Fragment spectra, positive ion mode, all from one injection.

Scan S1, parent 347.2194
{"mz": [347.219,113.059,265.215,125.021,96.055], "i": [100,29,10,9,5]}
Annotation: Ion formula probably C19H32NaO4+. Another ion of the same compound would help confirm this. Eluted at 416 s.
Peak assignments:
- 347.219 = C19H32NaO4+ precursor
- 265.215 = C17H29O2+ (C2H3NaO2 lost)
- 125.021 = C4H6NaO3+
- 113.059 = C6H9O2+

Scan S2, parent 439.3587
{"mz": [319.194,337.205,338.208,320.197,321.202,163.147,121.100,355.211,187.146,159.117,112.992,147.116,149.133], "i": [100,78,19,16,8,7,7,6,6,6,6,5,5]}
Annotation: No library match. Formula: undetermined. By mass alone: 163.147 C12H19+, 121.100 C9H13+. Eluted at 447 s.

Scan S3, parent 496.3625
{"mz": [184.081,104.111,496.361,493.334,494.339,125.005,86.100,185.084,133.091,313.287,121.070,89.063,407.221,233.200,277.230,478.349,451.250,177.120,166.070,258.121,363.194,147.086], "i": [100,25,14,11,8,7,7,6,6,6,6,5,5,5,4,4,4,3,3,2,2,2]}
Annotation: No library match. Candidate ion formulas, none certain: C28H50NO6+ (22% of fragment height). Eluted at 392 s.

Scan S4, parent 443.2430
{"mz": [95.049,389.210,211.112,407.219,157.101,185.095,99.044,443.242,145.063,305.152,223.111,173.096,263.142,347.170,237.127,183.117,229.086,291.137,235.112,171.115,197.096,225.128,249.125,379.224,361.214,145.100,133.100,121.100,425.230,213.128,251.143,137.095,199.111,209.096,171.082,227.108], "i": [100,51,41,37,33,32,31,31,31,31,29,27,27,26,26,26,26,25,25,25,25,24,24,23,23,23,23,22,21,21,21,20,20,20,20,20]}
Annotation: Likely formula C26H34O6 ([M+H]+, ion C26H35O6+). Eluted at 304 s.
Candidates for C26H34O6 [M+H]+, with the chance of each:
- CC12C(=O)CC3C(C)(C1=CCC2c1ccoc1)C(O)C1OCC2(C)C(O)CC(O)C3(C)C12: 18%
- CC12CCC3C(C)(C(=O)CC4C(C)(C)C(O)CC(O)C34C)C1=CC(=O)OC2c1ccoc1 (in silico): 3%
- other: 79%
Peak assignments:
- 443.242 = C26H35O6+ precursor
- 425.230 = C26H33O5+ (H2O lost)
- 407.219 = C26H31O4+ (2 H2O lost)
- 389.210 = C26H29O3+ (3 H2O lost)
- 379.224 = C25H31O3+ (CH2O2 + H2O lost)
- 361.214 = C25H29O2+ (CH6O4 lost)
- 263.142 = C19H19O+
- 251.143 = C18H19O+
- 237.127 = C17H17O+
- 229.086 = C14H13O3+
- 225.128 = C16H17O+
- 223.111 = C16H15O+
- 211.112 = C15H15O+
- 209.096 = C15H13O+
- 199.111 = C14H15O+
- 197.096 = C14H13O+
- 185.095 = C13H13O+
- 183.117 = C14H15+
- 173.096 = C12H13O+
- 171.115 = C13H15+
- 157.101 = C12H13+
- 145.100 = C11H13+
- 133.100 = C10H13+
- 99.044 = C5H7O2+
- 95.049 = C6H7O+

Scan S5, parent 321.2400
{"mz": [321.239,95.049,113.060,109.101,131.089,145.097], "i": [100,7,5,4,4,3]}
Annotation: Ion formula probably C18H34NaO3+. Eluted at 432 s.
Candidates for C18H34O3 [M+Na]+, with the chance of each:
- FA 18:1+1O, CCCCCCCCC1OC1CCCCCCCC(=O)O: 27%
- other: 73%
Peak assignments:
- 321.239 = C18H34NaO3+ precursor
- 113.060 = C6H9O2+
- 109.101 = C8H13+
- 95.049 = C6H7O+

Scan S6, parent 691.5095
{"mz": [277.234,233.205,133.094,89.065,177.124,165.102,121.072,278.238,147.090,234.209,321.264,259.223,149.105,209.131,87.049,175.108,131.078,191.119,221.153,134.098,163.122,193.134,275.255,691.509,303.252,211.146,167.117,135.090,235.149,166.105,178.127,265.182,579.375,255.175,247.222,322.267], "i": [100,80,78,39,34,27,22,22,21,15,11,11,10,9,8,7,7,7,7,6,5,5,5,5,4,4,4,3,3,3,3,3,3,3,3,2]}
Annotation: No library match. Formula: undetermined. By mass alone: 165.102 C9H13N2O+, 163.122 C10H15N2+. Eluted at 394 s.

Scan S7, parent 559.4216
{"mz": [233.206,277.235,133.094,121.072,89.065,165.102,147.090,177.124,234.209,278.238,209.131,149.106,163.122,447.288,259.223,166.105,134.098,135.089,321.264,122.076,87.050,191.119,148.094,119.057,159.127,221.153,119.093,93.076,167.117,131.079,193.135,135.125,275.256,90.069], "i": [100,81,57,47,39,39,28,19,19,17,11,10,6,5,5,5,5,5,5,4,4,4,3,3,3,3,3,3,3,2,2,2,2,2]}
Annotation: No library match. Formula: undetermined. By mass alone: 165.102 C9H13N2O+, 163.122 C10H15N2+. Eluted at 396 s.

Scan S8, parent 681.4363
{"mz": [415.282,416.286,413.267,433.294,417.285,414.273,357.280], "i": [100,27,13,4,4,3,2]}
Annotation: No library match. Formula: undetermined. Eluted at 358 s.

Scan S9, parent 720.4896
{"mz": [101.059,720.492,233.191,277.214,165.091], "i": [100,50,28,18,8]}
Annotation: Likely formula C37H66O12 ([M+NH4]+, ion C37H70NO12+). This scan alone may not settle the call. Eluted at 442 s.
Candidates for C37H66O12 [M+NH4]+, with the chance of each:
- CCCCCCCCc1ccc(OCCOCCOCCOCCOCCOCCOCCOCCOCCOCCOC(=O)CC)cc1 (in silico): 15%
- CCC(=O)OCCOCCOCCOCCOCCOCCOCCOCCOCCOCCOc1ccc(C(C)(C)CC(C)(C)C)cc1 (in silico): 5%
- CCCCCCCCc1ccc(OCCOCCOCCOCCOCCOCCOCCOCCOCCOCCC(=O)OCC)cc1: 5%
- other: 75%
Peak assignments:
- 720.492 = C37H70NO12+ precursor
- 165.091 = C10H13O2+
- 101.059 = C5H9O2+

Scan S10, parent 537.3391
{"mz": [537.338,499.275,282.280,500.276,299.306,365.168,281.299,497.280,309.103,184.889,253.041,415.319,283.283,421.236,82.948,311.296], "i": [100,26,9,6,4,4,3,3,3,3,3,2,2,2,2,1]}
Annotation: Ion formula probably C28H50NaO8+. Another ion of the same compound would help confirm this. Eluted at 572 s.

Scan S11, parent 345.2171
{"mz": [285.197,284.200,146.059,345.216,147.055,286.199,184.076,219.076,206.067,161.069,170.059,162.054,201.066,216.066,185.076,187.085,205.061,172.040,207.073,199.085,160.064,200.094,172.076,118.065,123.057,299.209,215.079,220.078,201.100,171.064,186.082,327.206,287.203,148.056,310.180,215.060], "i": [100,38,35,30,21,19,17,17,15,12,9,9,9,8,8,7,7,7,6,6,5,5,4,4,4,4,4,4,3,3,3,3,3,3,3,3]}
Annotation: Likely formula C20H28N2O3 ([M+H]+, ion C20H29N2O3+). Eluted at 319 s.
Peak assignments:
- 345.216 = C20H29N2O3+ precursor
- 284.200 = C19H26NO+ (CH3NO2 lost)
- 219.076 = C11H11N2O3+
- 206.067 = C10H10N2O3+•
- 205.061 = C10H9N2O3+
- 201.066 = C11H9N2O2+
- 184.076 = C12H10NO+
- 172.076 = C11H10NO+
- 172.040 = C10H6NO2+
- 170.059 = C11H8NO+
- 162.054 = C9H8NO2+
- 147.055 = C8H7N2O+
- 146.059 = C9H8NO+

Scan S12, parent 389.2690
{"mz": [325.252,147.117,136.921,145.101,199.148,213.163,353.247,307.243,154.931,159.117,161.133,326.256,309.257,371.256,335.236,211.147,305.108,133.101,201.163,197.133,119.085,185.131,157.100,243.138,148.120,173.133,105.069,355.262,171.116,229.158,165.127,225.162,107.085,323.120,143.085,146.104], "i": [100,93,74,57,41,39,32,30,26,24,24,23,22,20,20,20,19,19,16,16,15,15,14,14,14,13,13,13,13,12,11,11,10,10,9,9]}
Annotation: [M+H]+ of C24H36O4; best candidate, uncertain: 3,12-Diketocholanic acid, CC(CCC(=O)O)C1CCC2C3CCC4CC(=O)CCC4(C)C3CC(=O)C12C. Likely class: Steroids and steroid derivatives. Eluted at 340 s.
Candidates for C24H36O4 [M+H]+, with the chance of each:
- 3,12-Diketocholanic acid, CC(CCC(=O)O)C1CCC2C3CCC4CC(=O)CCC4(C)C3CC(=O)C12C: 67%
- 7,12-Dioxo-5beta-cholan-24-oic acid, CC(CCC(=O)O)C1CCC2C3C(=O)CC4CCCCC4(C)C3CC(=O)C12C: 3%
- other: 30%
Peak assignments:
- 371.256 = C24H35O3+ (H2O lost)
- 353.247 = C24H33O2+ (2 H2O lost)
- 335.236 = C24H31O+ (3 H2O lost)
- 325.252 = C23H33O+ (CH2O2 + H2O lost)
- 309.257 = C23H33+ (CH4O4 lost)
- 243.138 = C16H19O2+
- 229.158 = C16H21O+
- 225.162 = C17H21+
- 213.163 = C16H21+
- 211.147 = C16H19+
- 201.163 = C15H21+
- 199.148 = C15H19+
- 185.131 = C14H17+
- 171.116 = C13H15+
- 165.127 = C11H17O+
- 161.133 = C12H17+
- 159.117 = C12H15+
- 157.100 = C12H13+
- 147.117 = C11H15+
- 145.101 = C11H13+
- 143.085 = C11H11+
- 133.101 = C10H13+
- 119.085 = C9H11+
- 107.085 = C8H11+
- 105.069 = C8H9+

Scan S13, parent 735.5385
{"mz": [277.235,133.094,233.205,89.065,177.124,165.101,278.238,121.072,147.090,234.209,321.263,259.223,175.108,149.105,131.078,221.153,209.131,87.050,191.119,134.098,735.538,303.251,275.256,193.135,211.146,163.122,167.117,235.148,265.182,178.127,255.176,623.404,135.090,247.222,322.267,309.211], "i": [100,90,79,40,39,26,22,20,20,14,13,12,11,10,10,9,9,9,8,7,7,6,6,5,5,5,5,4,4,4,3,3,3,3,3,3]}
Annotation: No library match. Formula: undetermined. By mass alone: 165.101 C9H13N2O+, 163.122 C10H15N2+. Eluted at 394 s.

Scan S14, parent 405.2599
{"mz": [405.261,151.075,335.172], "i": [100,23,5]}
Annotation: Ion formula probably C22H38NaO5+. This scan alone may not settle the call. Eluted at 447 s.
Candidates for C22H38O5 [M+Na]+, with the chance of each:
- misoprostol, CCCCC(C)(O)CC=CC1C(O)CC(=O)C1CCCCCCC(=O)OC: 17%
- 4-(12-hydroxyoctadec-9-enoxy)-4-oxobut-2-enoic acid, CCCCCCC(O)CC=CCCCCCCCCOC(=O)C=CC(=O)O: 3%
- other: 80%
Peak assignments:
- 405.261 = C22H38NaO5+ precursor
- 151.075 = C9H11O2+

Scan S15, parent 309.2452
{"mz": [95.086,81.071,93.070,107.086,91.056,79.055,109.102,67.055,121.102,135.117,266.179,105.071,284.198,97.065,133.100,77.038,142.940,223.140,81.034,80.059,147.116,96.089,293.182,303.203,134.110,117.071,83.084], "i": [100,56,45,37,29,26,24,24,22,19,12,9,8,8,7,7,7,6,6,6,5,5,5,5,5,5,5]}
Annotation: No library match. Formula: undetermined. By mass alone: 107.086 C8H11+, 93.070 C7H9+, 77.038 C6H5+. Eluted at 382 s.

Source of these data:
Organism: Homo sapiens
Instrument: maXis
Study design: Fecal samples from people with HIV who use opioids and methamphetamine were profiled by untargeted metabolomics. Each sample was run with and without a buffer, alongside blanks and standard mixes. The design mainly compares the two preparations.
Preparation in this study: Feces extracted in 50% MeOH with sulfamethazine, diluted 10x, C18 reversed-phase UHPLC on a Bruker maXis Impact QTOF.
Treatment: with buffer
Method: C18 RP-UHPLC, Bruker maXis Impact
Clinical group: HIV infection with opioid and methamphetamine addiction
Material: feces
Extract: 50% methanol
Project: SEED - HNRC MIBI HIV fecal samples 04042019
